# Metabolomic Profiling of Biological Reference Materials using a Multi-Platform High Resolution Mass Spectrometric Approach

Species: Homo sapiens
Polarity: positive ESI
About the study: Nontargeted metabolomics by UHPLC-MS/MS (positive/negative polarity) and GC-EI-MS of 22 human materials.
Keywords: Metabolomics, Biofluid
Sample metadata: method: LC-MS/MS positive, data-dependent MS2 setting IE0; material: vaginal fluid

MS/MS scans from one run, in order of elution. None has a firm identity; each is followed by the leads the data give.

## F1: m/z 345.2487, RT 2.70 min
* 147.1128 : 100 C6H15N2O2+
* 345.2514 : 60 C16H33N4O4+ (precursor)
* 171.1491 : 59 C9H19N2O+
* 72.0807 : 32 C4H10N+
* 129.1021 : 29 C6H13N2O+
* 246.1809 : 27 C11H24N3O3+ loss of C5H9NO
* 130.0863 : 27 C6H12NO2+
* 199.1441 : 24 C10H19N2O2+
* 175.1189 : 17 C6H15N4O2+
* 84.0807 : 13 C5H10N+
* 328.1971 : 7
* 70.0651 : 6 C4H8N+
* 230.1500 : 6 C10H20N3O3+
* 127.0867 : 6 C6H11N2O+
* 143.1180 : 6 C7H15N2O+
* 171.1133 : 5 C8H15N2O2+
* 155.0815 : 5 C7H11N2O2+
* 274.1870 : 4
What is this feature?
[M+H]+ of C16H32N4O4; a weak lead is valylvalyllysine, CC(C)C(N)C(=O)NC(C(=O)NC(CCCCN)C(=O)O)C(C)C or something close to it. (p = 0.51).
Candidates for C16H32N4O4 [M+H]+, with the chance of each: valylvalyllysine, CC(C)C(N)C(=O)NC(C(=O)NC(CCCCN)C(=O)O)C(C)C 35%; not listed 65%

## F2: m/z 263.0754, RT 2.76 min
* 85.0284 : 100 C4H5O2+
* 127.0389 : 41 C6H7O3+
* 245.0751 : 24
* 101.0232 : 22 C4H5O3+
* 199.1074 : 20
* 97.0284 : 20 C5H5O2+
* 245.1210 : 16
* 69.0336 : 12 C4H5O+
* 72.0809 : 12
* 181.0970 : 10
* 171.0766 : 10
* 217.1260 : 9
* 145.0495 : 8 C6H9O4+
* 119.0338 : 7 C4H7O4+
* 209.0508 : 7
* 235.0398 : 7
* 99.0438 : 6 C5H7O2+
* 70.0652 : 5
Identity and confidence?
Tentative composition C10H15O8+. (p = 0.55).
Candidates for C10H14O8 [M+H]+, with the chance of each: O=C1C=CC(OC2OC(CO)C(O)C(O)C2O)O1 14%; not listed 86%

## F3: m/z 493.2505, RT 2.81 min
* 247.1287 : 100 C10H19N2O5+
* 72.0808 : 35 C4H10N+
* 148.0604 : 31 C5H10NO4+
* 248.1314 : 9
What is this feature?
[2M+H]+ of C10H18N2O5; a weak lead is Val-Glu, CC(C)C(N)C(=O)NC(CCC(=O)O)C(=O)O or something close to it. Another ion of the same compound would help confirm this. (p = 0.52)

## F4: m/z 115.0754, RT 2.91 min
* 69.0700 : 100 C5H9+ loss of CH2O2
* 80.0575 : 32
* 73.0648 : 15 C4H9O+ loss of C2H2O
* 97.0840 : 11
* 70.0733 : 9
* 98.0680 : 8
* 97.0648 : 6 C6H9O+ loss of H2O
* 115.0756 : 4 C6H11O2+ (precursor)
* 55.9347 : 4
* 55.0546 : 4
What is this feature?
Ion C6H11O2+, likely [M+H]+ of C6H10O2; structure open. (p = 0.82).
Candidates for C6H10O2 [M+H]+, with the chance of each: 5-Hexanolide, CC1CCCC(=O)O1 7%; 3-hexenoic acid, CCC=CCC(=O)O 5%; Caprolactone, O=C1CCCCCO1 4%; 4-propan-2-yloxetan-2-one, CC(C)C1CC(=O)O1 3%; 4-ethyl-4-methyloxetan-2-one, CCC1(C)CC(=O)O1 3%; not listed 78%

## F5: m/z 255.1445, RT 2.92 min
* 156.0768 : 100 C6H10N3O2+ loss of C5H9NO
* 255.1449 : 31 C11H19N4O3+ (precursor)
* 237.1343 : 15 C11H17N4O2+ loss of H2O
* 110.0712 : 12 C5H8N3+
* 72.0808 : 7 C4H10N+
* 166.0609 : 7 C7H8N3O2+ loss of C4H11NO
* 209.1393 : 3
What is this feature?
[M+H]+ of C11H18N4O3; a weak lead is valylhistidine, CC(C)C(N)C(=O)NC(Cc1cnc[nH]1)C(=O)O or something close to it. Class: Carboxylic acids and derivatives. (p = 0.53).
Candidates for C11H18N4O3 [M+H]+, with the chance of each: valylhistidine, CC(C)C(N)C(=O)NC(Cc1cnc[nH]1)C(=O)O 39%; not listed 61%

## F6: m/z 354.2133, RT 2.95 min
* 156.0768 : 100 C6H10N3O2+
* 354.2140 : 21 C16H28N5O4+ (precursor)
* 171.1493 : 12 C9H19N2O+
* 255.1452 : 12 C11H19N4O3+ loss of C5H9NO
* 110.0713 : 11 C5H8N3+
* 72.0808 : 10 C4H10N+
* 74.0600 : 4
Annotation?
[M+H]+ of C16H27N5O4; a weak lead is CC(C)C(N)C(=O)NC(C(=O)NC(Cc1cnc[nH]1)C(=O)O)C(C)C or something close to it. Class: Polypeptides. (p = 0.60).
Candidates for C16H27N5O4 [M+H]+, with the chance of each: CC(C)C(N)C(=O)NC(C(=O)NC(Cc1cnc[nH]1)C(=O)O)C(C)C 60%; not listed 40%

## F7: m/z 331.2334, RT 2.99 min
* 147.1128 : 100 C6H15N2O2+
* 331.2336 : 93 C15H31N4O4+ (precursor)
* 157.1335 : 74 C8H17N2O+
* 130.0863 : 31 C6H12NO2+
* 129.1022 : 25 C6H13N2O+
* 86.0963 : 23 C5H12N+
* 185.1285 : 19 C9H17N2O2+
* 84.0808 : 12 C5H10N+
* 218.1497 : 9 C9H20N3O3+
* 260.1967 : 9 C12H26N3O3+ loss of C3H5NO
Identity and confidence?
[M+H]+ of C15H30N4O4; a weak lead is alanylisoleucyllysine, CCC(C)C(NC(=O)C(C)N)C(=O)NC(CCCCN)C(=O)O or something close to it. Class: Polypeptides. (p = 0.51).
Candidates for C15H30N4O4 [M+H]+, with the chance of each: alanylisoleucyllysine, CCC(C)C(NC(=O)C(C)N)C(=O)NC(CCCCN)C(=O)O 8%; alanylleucyllysine, CC(C)CC(NC(=O)C(C)N)C(=O)NC(CCCCN)C(=O)O 6%; not listed 86%

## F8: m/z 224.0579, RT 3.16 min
* 182.0482 : 100 C5H12NO4S+ loss of C2H2O
* 136.0427 : 30 C4H10NO2S+ loss of C3H4O3
* 56.0498 : 23 C3H6N+
* 98.0601 : 16 C5H8NO+
* 178.0531 : 7 C6H12NO3S+ loss of CH2O2
* 199.0445 : 6
* 156.9976 : 5
* 206.0482 : 5 C7H12NO4S+ loss of H2O
* 181.9934 : 4
Which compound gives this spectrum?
Likely N-acetyl-methionine sulfone, CC(=O)NC(CCS(C)(=O)=O)C(=O)O (C7H13NO5S, [M+H]+). Class: Carboxylic acids and derivatives. (p = 0.70).
Candidates for C7H13NO5S [M+H]+, with the chance of each: N-acetyl-methionine sulfone, CC(=O)NC(CCS(C)(=O)=O)C(=O)O 70%; not listed 30%

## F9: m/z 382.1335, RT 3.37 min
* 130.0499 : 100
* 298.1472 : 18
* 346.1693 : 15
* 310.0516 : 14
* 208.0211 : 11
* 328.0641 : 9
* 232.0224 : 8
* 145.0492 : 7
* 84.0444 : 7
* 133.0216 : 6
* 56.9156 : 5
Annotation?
Low-mass fragments fit 130.0499 C5H8NO3+, 84.0444 C4H6NO+.

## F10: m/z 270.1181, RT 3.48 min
* 137.0792 : 100
* 136.0758 : 72
* 145.0495 : 62 C6H9O4+
* 85.0283 : 44 C4H5O2+
* 127.0387 : 25 C6H7O3+
* 163.0599 : 19 C6H11O5+
* 97.0284 : 9 C5H5O2+
* 61.0287 : 6 C2H5O2+
* 253.0927 : 6 C9H17O8+ loss of NH3
* 107.9165 : 5
* 63.9664 : 4
Identity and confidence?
The ion is C9H20NO8+. Another ion of the same compound would help confirm this. (p = 0.98)

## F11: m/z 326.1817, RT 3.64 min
* 227.1137 : 100 C9H15N4O3+ loss of C5H9NO
* 237.1342 : 92 C11H17N4O2+ loss of C3H7NO2
* 166.0610 : 67 C7H8N3O2+
* 326.1817 : 49 C14H24N5O4+ (precursor)
* 220.1078 : 37 C11H14N3O2+
* 110.0712 : 31 C5H8N3+
* 209.1392 : 24 C10H17N4O+
* 209.1029 : 13 C9H13N4O2+
* 164.1179 : 7 C9H14N3+
* 72.0807 : 7 C4H10N+
* 308.1705 : 6
* 138.0663 : 5 C6H8N3O+
* 287.7189 : 4
* 279.9072 : 3
* 129.0824 : 3
* 111.0775 : 3
Identity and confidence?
[M+H]+ of C14H23N5O4; a weak lead is CC(NC(=O)C(Cc1cnc[nH]1)NC(=O)C(N)C(C)C)C(=O)O or something close to it. (p = 0.64).
Candidates for C14H23N5O4 [M+H]+, with the chance of each: CC(NC(=O)C(Cc1cnc[nH]1)NC(=O)C(N)C(C)C)C(=O)O 64%; not listed 36%

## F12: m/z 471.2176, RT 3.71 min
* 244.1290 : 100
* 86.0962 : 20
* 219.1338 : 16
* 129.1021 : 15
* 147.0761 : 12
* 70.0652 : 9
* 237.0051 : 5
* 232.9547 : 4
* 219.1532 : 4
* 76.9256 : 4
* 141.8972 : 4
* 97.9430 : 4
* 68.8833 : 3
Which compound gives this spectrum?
Low-mass fragments fit 147.0761 C5H11N2O3+, 129.1021 C6H13N2O+, 86.0962 C5H12N+, 70.0652 C4H8N+.

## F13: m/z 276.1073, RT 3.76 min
* 138.0550 : 100 C7H8NO2+
* 126.0550 : 45 C6H8NO2+
* 168.0656 : 25 C8H10NO3+
* 144.0656 : 21 C6H10NO3+
* 258.1449 : 21
* 186.0759 : 19 C8H12NO4+ loss of C3H6O3
* 129.1022 : 12
* 84.0444 : 11 C4H6NO+
* 276.1082 : 9 C11H18NO7+ (precursor)
* 113.0207 : 6
* 84.0808 : 6 C5H10N+
* 147.1129 : 5
* 186.0465 : 5
* 240.1339 : 4
* 130.0861 : 4
* 98.0600 : 4
* 114.0246 : 3
Identity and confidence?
[M+H-H2O]+ of C11H19NO8; best candidate, uncertain: N-Acetylmuramic Acid, CC(=O)NC1C(O)OC(CO)C(O)C1OC(C)C(=O)O. (p = 0.65).
Candidates, with the chance of each: N-Acetylmuramic Acid, CC(=O)NC1C(O)OC(CO)C(O)C1OC(C)C(=O)O as [M+H-H2O]+ 65%; CC(O)=NC1C2OCC(O2)C(O)C1OC(C)C(=O)O as [M+H]+ 13%; not listed 22%

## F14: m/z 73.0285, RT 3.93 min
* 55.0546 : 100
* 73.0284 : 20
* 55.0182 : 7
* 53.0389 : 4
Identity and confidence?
Tentative composition C3H5O2+. May be an in-source fragment. Much of the strong signal is not assigned to this ion.

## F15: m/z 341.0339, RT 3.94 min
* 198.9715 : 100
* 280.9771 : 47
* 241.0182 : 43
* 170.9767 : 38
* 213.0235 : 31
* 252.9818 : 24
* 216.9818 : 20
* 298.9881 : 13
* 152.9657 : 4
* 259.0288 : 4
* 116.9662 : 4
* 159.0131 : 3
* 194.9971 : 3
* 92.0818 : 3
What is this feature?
Reads as inorganic or metal-containing ion. (p = 0.80)

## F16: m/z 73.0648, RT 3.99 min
* 55.0546 : 100 C4H7+ loss of H2O
* 73.0648 : 27 C4H9O+ (precursor)
* 55.0182 : 12
* 53.0390 : 4
* 61.0107 : 3
Which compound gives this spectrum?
Ion C4H9O+, likely [M+H]+ of C4H8O; structure open. (p = 0.93).
Candidates for C4H8O [M+H]+, with the chance of each: Butanone, CCC(C)=O 28%; 2-methylpropanal, CC(C)C=O 11%; not listed 61%

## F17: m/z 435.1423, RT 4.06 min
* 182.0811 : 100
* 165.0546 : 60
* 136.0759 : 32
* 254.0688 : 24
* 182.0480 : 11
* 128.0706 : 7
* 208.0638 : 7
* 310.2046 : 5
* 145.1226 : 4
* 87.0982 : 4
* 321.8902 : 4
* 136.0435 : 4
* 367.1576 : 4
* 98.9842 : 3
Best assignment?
Low-mass fragments fit 136.0759 C8H10NO+, 128.0706 C6H10NO2+. Tentative formulas, best first: C17H27N2O9S+ 0.20; C20H24ClN4O5+ 0.11.

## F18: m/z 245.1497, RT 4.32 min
* 245.1492 : 100 C11H21N2O4+ (precursor)
* 112.1120 : 63 C7H14N+
* 113.0345 : 23 C4H5N2O2+
* 227.1021 : 9
* 158.1174 : 8 C8H16NO2+ loss of C3H5NO2
* 146.0808 : 7 C6H12NO3+ loss of C5H9NO
* 199.0213 : 5
* 227.0738 : 5
* 116.0702 : 5 C5H10NO2+
* 70.0654 : 3 C4H8N+
* 95.0856 : 2
* 58.0652 : 2
* 84.0807 : 2
* 84.0445 : 2
What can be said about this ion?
Ion C11H21N2O4+, likely [M+H]+ of C11H20N2O4; structure open. (p = 0.89).
Candidates for C11H20N2O4 [M+H]+, with the chance of each: 2-(azocane-2-carbonylamino)-3-hydroxypropanoic acid, O=C(O)C(CO)NC(=O)C1CCCCCCN1 14%; not listed 86%

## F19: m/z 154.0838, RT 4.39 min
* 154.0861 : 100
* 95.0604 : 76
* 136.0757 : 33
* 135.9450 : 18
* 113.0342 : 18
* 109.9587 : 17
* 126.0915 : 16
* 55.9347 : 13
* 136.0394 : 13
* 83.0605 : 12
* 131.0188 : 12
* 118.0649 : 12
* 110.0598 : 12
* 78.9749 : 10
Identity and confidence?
Low-mass fragments fit 110.0598 C6H8NO+, 95.0604 C5H7N2+, 83.0605 C4H7N2+.

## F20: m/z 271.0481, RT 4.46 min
* 225.0424 : 100 C10H10ClN2O2+ loss of CH2O2
* 253.0374 : 53 C11H10ClN2O3+ loss of H2O
* 271.0479 : 34 C11H12ClN2O4+ (precursor)
* 208.0159 : 30 C10H7ClNO2+ loss of CH5NO2
* 207.0308 : 19
* 180.0208 : 19 C9H7ClNO+ loss of C2H5NO3
* 254.0209 : 8 C11H9ClNO4+ loss of NH3
* 174.0951 : 6
* 236.0097 : 5
* 198.0326 : 5 C9H9ClNO2+ loss of C2H3NO2
* 150.0908 : 5 C9H12NO+
* 253.1189 : 5
* 92.0785 : 4
* 181.9995 : 4
* 173.0917 : 3
Best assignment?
Ion C11H12ClN2O4+, likely [M+H]+ of C11H11ClN2O4; structure open. (p = 0.71)

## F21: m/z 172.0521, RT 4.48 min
* 114.0105 : 100 C5H5ClN+ loss of C3H6O
* 172.0522 : 94 C8H11ClNO+ (precursor)
* 155.0257 : 28 C8H8ClO+ loss of NH3
* 136.0757 : 17 C8H10NO+ loss of HCl
Best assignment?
Ion C8H11ClNO+, likely [M+H]+ of C8H10ClNO; structure open. (p = 0.76)

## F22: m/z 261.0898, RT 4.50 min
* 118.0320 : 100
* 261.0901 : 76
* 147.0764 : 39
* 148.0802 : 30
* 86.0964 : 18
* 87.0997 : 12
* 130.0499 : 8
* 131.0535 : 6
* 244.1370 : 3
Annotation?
Tentative formulas, best first: C10H17N2O4S+ 0.84. Top candidate: [M+H]+ of C10H16N2O4S. If C10H17N2O4S+: fragment formulas: 147.0764 C5H11N2O3+, 130.0499 C5H8NO3+, 118.0320 C4H8NOS+, 86.0964 C5H12N+.

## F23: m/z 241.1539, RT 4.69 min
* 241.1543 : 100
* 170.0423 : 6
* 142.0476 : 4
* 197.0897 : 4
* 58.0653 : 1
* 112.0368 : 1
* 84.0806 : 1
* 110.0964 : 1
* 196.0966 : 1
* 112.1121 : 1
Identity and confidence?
Low-mass fragments fit 112.1121 C7H14N+, 110.0964 C7H12N+, 84.0806 C5H10N+, 58.0653 C3H8N+.

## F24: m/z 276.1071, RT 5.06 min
* 138.0550 : 100 C7H8NO2+
* 126.0549 : 31 C6H8NO2+
* 168.0654 : 29 C8H10NO3+
* 144.0656 : 24 C6H10NO3+
* 186.0763 : 21 C8H12NO4+ loss of C3H6O3
* 173.1287 : 17
* 276.1060 : 7 C11H18NO7+ (precursor)
* 84.0444 : 7 C4H6NO+
* 98.0600 : 6 C5H8NO+
* 86.0964 : 5 C5H12N+
* 201.1232 : 4
Which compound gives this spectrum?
[M+H-H2O]+ of C11H19NO8; best candidate, uncertain: N-Acetylmuramic Acid, CC(=O)NC1C(O)OC(CO)C(O)C1OC(C)C(=O)O. Class: Organooxygen compounds. (p = 0.66).
Candidates, with the chance of each: N-Acetylmuramic Acid, CC(=O)NC1C(O)OC(CO)C(O)C1OC(C)C(=O)O as [M+H-H2O]+ 66%; CC(O)=NC1C2OCC(O2)C(O)C1OC(C)C(=O)O as [M+H]+ 13%; not listed 21%

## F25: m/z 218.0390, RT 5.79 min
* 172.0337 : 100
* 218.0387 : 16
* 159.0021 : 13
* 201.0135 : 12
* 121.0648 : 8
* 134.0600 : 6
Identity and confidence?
The ion is C9H11ClNO3+. The selected precursor is its M+2 isotope peak.
